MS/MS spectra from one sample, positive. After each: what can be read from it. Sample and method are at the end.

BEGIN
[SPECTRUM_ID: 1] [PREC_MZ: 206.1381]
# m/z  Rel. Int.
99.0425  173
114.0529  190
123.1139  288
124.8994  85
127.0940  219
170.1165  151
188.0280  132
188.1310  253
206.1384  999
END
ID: Tentative composition C9H20NO4+. RT = 5.3 min

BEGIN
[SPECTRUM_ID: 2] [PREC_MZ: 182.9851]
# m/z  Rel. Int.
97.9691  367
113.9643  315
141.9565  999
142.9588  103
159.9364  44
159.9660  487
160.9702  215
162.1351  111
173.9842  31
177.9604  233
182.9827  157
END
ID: Reads as inorganic or metal-containing ion. (p = 0.80). RT = 5.5 min

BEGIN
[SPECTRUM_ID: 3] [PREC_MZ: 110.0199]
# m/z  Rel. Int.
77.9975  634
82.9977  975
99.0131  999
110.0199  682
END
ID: Reads as magnesium adduct ion (MgC2H7O2Na+). A better scan would help confirm this. (p = 0.76). RT = 5.5 min

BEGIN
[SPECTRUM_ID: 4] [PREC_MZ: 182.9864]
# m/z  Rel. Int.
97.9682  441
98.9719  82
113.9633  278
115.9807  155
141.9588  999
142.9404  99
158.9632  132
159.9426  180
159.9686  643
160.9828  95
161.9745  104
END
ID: Reads as inorganic or metal-containing ion. (p = 0.80). RT = 5.4 min

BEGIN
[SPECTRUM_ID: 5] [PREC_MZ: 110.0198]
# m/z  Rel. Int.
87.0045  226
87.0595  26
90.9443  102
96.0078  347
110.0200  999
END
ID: Reads as magnesium adduct ion (MgC2H7O2Na+). A better scan would help confirm this. (p = 0.79). RT = 5.4 min

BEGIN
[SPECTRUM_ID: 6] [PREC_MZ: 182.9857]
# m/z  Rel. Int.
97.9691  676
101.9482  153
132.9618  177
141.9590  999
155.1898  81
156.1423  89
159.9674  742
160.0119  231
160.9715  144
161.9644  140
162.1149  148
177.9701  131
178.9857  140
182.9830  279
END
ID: Reads as iron adduct ion (FeC5H7N2O2+). (p = 0.70). RT = 5.4 min

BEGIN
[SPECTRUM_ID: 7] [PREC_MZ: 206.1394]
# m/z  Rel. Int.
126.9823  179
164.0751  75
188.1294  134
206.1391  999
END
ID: Composition C9H20NO4+; not identified further. A better scan would help confirm this. RT = 5.3 min

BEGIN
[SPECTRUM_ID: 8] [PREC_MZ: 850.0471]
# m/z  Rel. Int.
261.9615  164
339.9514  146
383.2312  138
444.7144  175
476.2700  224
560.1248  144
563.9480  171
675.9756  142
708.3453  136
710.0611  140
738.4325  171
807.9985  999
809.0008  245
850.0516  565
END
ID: Mass differences fit C3H6 to 807.9985. RT = 5.4 min

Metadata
Species: Homo sapiens
Instrument: maXis
Study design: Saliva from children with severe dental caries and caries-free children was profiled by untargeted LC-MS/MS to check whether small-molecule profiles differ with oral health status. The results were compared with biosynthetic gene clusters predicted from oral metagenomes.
This injection: dentition stage: Mixed; extract: methanol-water (4:1); clinical group: severe dental caries; material: saliva; method: C18 reverse phase, ESI positive, maXis
Title: Children Saliva
Keywords: Saliva Childhood Caries Health
MassIVE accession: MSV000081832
